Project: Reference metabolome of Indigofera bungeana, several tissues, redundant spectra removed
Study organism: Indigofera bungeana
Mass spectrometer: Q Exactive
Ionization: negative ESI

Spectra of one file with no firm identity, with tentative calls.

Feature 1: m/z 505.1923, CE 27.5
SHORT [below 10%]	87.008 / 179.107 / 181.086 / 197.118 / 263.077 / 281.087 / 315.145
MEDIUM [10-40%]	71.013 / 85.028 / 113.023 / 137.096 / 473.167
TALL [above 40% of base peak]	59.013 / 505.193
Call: Likely formula C22H34O13 ([M-H]-, ion C22H33O13-).

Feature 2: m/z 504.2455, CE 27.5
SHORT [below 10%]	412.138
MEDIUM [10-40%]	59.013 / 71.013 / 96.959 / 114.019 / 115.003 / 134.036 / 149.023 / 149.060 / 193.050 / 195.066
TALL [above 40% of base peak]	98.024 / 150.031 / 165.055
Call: Low-mass fragments fit 150.031 C6H4N3O2-. Formula: undetermined. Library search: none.

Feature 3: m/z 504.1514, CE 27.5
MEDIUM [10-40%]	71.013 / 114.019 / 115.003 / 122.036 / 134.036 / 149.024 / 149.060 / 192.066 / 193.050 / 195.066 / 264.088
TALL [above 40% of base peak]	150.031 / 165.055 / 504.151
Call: Low-mass fragments fit 150.031 C6H4N3O2-, 122.036 C5H4N3O-. Formula: undetermined. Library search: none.

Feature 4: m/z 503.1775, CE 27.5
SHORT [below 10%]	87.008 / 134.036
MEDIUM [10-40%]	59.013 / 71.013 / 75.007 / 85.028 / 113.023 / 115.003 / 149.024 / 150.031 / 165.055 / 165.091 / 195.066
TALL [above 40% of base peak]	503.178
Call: Low-mass fragments fit 150.031 C6H4N3O2-. Formula: undetermined. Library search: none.

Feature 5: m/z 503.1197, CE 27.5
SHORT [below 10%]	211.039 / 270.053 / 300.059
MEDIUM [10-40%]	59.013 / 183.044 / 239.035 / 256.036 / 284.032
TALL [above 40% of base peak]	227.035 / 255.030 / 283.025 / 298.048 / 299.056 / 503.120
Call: [M-H]- of C24H24O12; a weak lead is Rhamnocitrin 3-(6''-acetylglucoside), COc1cc(O)c2c(=O)c(OC3OC(COC(C)=O)C(O)C(O)C3O)c(-c3ccc(O)cc3)oc2c1 or something close to it. Confidence 0.52.
Structure candidates for C24H24O12 [M-H]-, most likely first: Rhamnocitrin 3-(6''-acetylglucoside), COc1cc(O)c2c(=O)c(OC3OC(COC(C)=O)C(O)C(O)C3O)c(-c3ccc(O)cc3)oc2c1, p=5%; COc1ccc(-c2oc3cc(O)cc(O)c3c(=O)c2OC2OC(COC(C)=O)C(O)C(O)C2O)cc1 (in silico), p=5%; COc1ccc(-c2oc3cc(OC4OC(COC(C)=O)C(O)C(O)C4O)cc(O)c3c(=O)c2O)cc1, p=4%; none of these, p=86%
Annotated peaks: 183.044: C12H7O2-; 211.039: C13H7O3-; 227.035: C13H7O4-; 284.032: C15H8O6-•; 298.048: C16H10O6-•; 299.056: C16H11O6-; 503.120: C24H23O12- precursor

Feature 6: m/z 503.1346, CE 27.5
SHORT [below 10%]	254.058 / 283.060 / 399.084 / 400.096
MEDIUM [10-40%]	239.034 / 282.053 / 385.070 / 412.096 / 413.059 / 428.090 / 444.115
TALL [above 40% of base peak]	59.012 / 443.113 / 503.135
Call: Best ion formula, uncertain: C28H23O9-. Confidence 0.83.
Annotated peaks: 282.053: C16H10O5-•; 412.096: C25H16O6-•; 428.090: C25H16O7-•; 443.113: C26H19O7- (loss of C2H4O2); 503.135: C28H23O9- precursor

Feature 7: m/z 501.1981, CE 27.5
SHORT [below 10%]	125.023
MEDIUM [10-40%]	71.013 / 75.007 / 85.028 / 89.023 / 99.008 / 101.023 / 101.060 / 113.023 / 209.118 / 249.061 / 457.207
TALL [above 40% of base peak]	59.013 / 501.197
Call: Ranked ion formulas (unconfirmed): C24H29N4O8- (score 0.08, explains 89%). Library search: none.

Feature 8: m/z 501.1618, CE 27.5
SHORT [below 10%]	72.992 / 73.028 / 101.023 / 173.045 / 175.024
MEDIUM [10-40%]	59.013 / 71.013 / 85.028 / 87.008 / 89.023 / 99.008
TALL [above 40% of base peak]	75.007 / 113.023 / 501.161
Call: Ranked ion formulas (unconfirmed): C23H25N4O9- (score 0.10, explains 92%). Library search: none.
